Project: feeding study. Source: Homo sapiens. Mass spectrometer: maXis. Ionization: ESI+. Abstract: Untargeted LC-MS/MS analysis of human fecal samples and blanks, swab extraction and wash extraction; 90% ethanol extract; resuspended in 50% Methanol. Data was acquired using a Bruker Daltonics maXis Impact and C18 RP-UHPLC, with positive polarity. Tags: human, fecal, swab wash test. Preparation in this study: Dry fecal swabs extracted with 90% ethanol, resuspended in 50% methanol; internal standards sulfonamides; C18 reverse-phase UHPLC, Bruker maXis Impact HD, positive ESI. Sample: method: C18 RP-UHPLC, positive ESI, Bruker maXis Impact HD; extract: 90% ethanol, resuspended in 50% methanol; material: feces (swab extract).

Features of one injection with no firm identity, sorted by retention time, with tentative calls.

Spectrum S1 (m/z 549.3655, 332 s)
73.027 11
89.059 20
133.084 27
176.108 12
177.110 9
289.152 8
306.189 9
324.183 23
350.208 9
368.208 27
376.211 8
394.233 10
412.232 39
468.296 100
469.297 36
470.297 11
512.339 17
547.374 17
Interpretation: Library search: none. No formula scored well. By mass alone: 89.059 C4H9O2+, 73.027 C3H5O2+.

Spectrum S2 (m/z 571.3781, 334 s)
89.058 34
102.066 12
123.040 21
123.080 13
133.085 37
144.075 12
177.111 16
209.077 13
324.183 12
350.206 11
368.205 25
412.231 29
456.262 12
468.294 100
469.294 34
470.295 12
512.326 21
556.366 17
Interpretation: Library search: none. No formula scored well. By mass alone: 89.058 C4H9O2+.

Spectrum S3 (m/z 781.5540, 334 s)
89.060 18
123.078 10
124.080 12
133.084 29
137.058 11 C8H9O2+
159.112 7
177.110 11
197.076 8
237.104 11
255.115 7 C20H15+
337.252 35 C24H33O+
355.261 100 C24H35O2+
356.265 29
373.270 51 C24H37O3+
374.275 9
391.282 63 C24H39O4+
392.286 19
393.288 7
Interpretation: Tentative composition C48H77O8+. Likely class: Steroids and steroid derivatives.

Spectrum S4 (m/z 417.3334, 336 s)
109.100 37 C8H13+
119.084 30 C9H11+
145.100 45 C11H13+
147.116 35 C11H15+
159.115 55 C12H15+
161.131 28 C12H17+
169.099 29 C13H13+
197.133 31 C15H17+
199.146 29 C15H19+
211.146 83 C16H19+
251.177 42
253.193 38
255.208 29 C19H27+
281.224 29
363.304 29 C27H39+ (loss of 3 H2O)
381.313 100 C27H41O+ (loss of 2 H2O)
382.316 29
399.324 33 C27H43O2+ (loss of H2O)
Interpretation: The ion is C27H45O3+. Likely class: Steroids and steroid derivatives. This scan alone may not settle the call.

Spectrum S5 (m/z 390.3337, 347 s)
91.053 48 C7H7+
92.056 3
95.085 3 C7H11+
119.084 4 C9H11+
121.101 3
123.079 3
133.100 3
171.116 2
298.273 78 C18H36NO2+ (loss of C7H8)
299.275 8
353.243 3
390.334 100 C25H44NO2+ (precursor)
Interpretation: Ion C25H44NO2+, likely [M]+ of C25H44NO2; structure open.
Possible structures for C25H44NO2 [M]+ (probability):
- C[N+](C)(CCCCCCCCCCCCCCCC(=O)O)Cc1ccccc1 (in silico), p=0.18
- benzyl-bis(2-hydroxyethyl)-tetradec-13-enylazanium, C=CCCCCCCCCCCCC[N+](CCO)(CCO)Cc1ccccc1, p=0.07
- none of these, p=0.75

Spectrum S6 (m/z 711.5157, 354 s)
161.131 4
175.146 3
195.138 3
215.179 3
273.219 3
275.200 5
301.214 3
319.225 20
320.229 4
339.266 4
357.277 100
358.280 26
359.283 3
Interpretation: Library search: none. Candidate ion formulas, none certain: C37H76O10P+ 0.11.

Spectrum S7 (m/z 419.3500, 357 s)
95.085 19 C7H11+
105.033 28 C7H5O+
107.085 18 C8H11+
109.099 28 C8H13+
119.085 21 C9H11+
121.099 19 C9H13+
123.115 25 C9H15+
147.117 24 C11H15+
149.058 100 C9H9O2+
149.133 24 C11H17+
151.074 23 C9H11O2+
159.115 24 C12H15+
161.130 42 C12H17+
175.145 21
201.161 41 C15H21+
215.178 23 C16H23+
226.213 20
383.327 32 C27H43O+ (loss of 2 H2O)
Interpretation: Tentative composition C27H47O3+.
Possible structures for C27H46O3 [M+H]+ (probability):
- 24S,25-dihydroxycholesterol, CC(CCC(O)C(C)(C)O)C1CCC2C3CC=C4CC(O)CCC4(C)C3CCC12C, p=0.07
- 2-octadecoxyethyl benzoate, CCCCCCCCCCCCCCCCCCOCCOC(=O)c1ccccc1, p=0.04
- 7alpha,25-dihydroxycholesterol, CC(CCCC(C)(C)O)C1CCC2C3C(O)C=C4CC(O)CCC4(C)C3CCC12C, p=0.03
- 24,26-dihydroxycholesterol, CC(CO)C(O)CCC(C)C1CCC2C3CC=C4CC(O)CCC4(C)C3CCC12C, p=0.03
- 16alpha,27-dihydroxycholesterol, CC(CO)CCCC(C)C1C(O)CC2C3CC=C4CC(O)CCC4(C)C3CCC21C, p=0.03
- none of these, p=0.80

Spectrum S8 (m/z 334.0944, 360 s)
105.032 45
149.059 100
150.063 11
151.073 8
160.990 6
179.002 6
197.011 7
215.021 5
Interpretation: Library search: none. No formula scored well.

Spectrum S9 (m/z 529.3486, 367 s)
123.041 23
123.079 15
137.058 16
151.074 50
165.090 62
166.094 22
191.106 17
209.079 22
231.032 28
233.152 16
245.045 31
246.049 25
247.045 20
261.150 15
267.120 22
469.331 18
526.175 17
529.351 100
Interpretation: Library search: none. No formula scored well. Precursor loses C2H4O2 to 469.331.

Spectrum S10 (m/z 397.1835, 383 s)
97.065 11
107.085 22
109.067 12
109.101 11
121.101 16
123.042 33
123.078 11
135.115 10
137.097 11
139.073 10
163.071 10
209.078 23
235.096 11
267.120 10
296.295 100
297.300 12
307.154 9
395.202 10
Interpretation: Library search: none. No formula scored well. By mass alone: 121.101 C9H13+.

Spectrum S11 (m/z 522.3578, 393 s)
104.107 19 C5H14NO+
109.102 3
123.041 4
123.080 6
125.000 4
184.074 100
185.077 9
339.291 5
365.143 4
504.342 3
522.361 14
Interpretation: The ion is C26H53NO7P+. Likely class: Glycerophospholipids. This scan alone may not settle the call.

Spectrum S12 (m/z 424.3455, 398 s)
81.069 9 C6H9+
85.029 91 C4H5O2+
97.065 18 C6H9O+
105.033 12 C7H5O+
121.102 11 C9H13+
123.040 15
123.081 21
135.115 12 C10H15+
144.104 17
159.121 9
161.134 11 C12H17+
165.092 20 C10H13O2+
179.066 11
237.111 11
293.135 12
295.153 17
422.241 11
424.346 100
Interpretation: Tentative composition C25H46NO4+. This scan alone may not settle the call.

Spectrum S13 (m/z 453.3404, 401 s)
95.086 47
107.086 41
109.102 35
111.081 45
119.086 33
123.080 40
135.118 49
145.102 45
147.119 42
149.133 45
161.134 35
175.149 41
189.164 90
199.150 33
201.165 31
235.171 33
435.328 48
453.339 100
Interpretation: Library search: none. Candidate ion formulas, none certain: C27H49O3S+ 0.13. Precursor loses H2O to 435.328. By mass alone: 149.133 C11H17+, 135.118 C10H15+, 109.102 C8H13+, 107.086 C8H11+, 95.086 C7H11+.

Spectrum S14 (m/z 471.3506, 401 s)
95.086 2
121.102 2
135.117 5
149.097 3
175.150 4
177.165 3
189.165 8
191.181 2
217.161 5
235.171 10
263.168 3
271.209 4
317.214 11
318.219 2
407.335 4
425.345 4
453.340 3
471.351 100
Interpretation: The ion is C30H47O4+. This scan alone may not settle the call.

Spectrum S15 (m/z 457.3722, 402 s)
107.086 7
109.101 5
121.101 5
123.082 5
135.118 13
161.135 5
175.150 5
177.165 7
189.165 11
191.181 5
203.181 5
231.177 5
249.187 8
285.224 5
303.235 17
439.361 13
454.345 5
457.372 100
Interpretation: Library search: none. No formula scored well. Precursor loses H2O to 439.361. By mass alone: 107.086 C8H11+.

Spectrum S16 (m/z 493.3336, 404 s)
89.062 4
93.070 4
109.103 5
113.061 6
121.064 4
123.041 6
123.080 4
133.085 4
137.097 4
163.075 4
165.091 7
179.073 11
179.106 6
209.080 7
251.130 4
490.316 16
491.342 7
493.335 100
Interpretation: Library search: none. No formula scored well.

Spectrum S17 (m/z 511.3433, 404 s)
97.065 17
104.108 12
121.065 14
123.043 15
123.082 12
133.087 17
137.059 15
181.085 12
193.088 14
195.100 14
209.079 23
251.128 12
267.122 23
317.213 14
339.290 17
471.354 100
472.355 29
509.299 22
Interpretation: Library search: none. No formula scored well. By mass alone: 104.108 C5H14NO+.

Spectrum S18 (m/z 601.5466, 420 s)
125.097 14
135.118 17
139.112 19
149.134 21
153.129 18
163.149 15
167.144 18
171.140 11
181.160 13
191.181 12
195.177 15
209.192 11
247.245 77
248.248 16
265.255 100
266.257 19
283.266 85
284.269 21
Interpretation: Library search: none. No formula scored well. By mass alone: 163.149 C12H19+, 135.118 C10H15+.

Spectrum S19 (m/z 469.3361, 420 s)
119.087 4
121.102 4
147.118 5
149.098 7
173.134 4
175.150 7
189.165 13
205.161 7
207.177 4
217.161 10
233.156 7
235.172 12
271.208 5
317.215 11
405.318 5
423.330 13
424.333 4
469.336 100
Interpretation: Possibly a dimer of the ion at 235.172. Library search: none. Candidate ion formulas, none certain: C27H49O4S+ 0.28. Precursor loses CH2O2 to 423.330, CH2O2 + H2O to 405.318. By mass alone: 121.102 C9H13+.

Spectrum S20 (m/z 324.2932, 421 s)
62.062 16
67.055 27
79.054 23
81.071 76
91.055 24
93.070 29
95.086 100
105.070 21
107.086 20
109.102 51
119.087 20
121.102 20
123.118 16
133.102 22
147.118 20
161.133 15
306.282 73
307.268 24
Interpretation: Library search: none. No formula scored well. Precursor loses NH3 to 307.268, H2O to 306.282. By mass alone: 123.118 C9H15+, 121.102 C9H13+, 109.102 C8H13+, 107.086 C8H11+, 95.086 C7H11+, 93.070 C7H9+, 81.071 C6H9+, 67.055 C5H7+, 62.062 C2H8NO+.

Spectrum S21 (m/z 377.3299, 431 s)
71.086 36 C5H11+
85.102 39 C6H13+
89.060 100
90.063 13
95.086 7 C7H11+
97.067 12
109.065 9 C7H9O+
109.103 7
119.086 8 C9H11+
121.103 7
123.081 8
133.087 60
147.118 6
151.098 17
163.116 6
177.115 12
195.126 23
291.160 6
Interpretation: Tentative composition C21H45O5+.
Possible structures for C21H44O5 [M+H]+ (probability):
- 2-[2-[2-(2-tridecoxyethoxy)ethoxy]ethoxy]ethanol, CCCCCCCCCCCCCOCCOCCOCCOCCO, p=0.44
- none of these, p=0.56

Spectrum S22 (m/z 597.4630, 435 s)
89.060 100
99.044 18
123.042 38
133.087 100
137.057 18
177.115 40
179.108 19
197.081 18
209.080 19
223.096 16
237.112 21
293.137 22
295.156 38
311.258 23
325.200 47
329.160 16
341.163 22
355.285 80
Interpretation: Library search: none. No formula scored well. By mass alone: 89.060 C4H9O2+.

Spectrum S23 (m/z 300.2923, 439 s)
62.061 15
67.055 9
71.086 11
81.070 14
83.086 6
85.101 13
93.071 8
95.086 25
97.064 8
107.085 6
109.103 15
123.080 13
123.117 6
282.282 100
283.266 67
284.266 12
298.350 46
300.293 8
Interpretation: The ion is C18H38NO2+.

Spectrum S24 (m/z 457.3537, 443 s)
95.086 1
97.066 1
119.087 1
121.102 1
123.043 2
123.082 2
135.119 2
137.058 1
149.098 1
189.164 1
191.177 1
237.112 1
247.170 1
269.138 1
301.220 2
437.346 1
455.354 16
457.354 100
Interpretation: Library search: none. No formula scored well. By mass alone: 121.102 C9H13+, 95.086 C7H11+.

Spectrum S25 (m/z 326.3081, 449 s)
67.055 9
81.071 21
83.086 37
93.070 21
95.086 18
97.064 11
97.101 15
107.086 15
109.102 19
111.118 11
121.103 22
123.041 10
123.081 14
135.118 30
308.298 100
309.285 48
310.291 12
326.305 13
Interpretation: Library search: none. No formula scored well. Precursor loses H2O to 308.298. By mass alone: 109.102 C8H13+, 107.086 C8H11+, 97.101 C7H13+, 95.086 C7H11+, 93.070 C7H9+, 83.086 C6H11+, 81.071 C6H9+, 67.055 C5H7+.
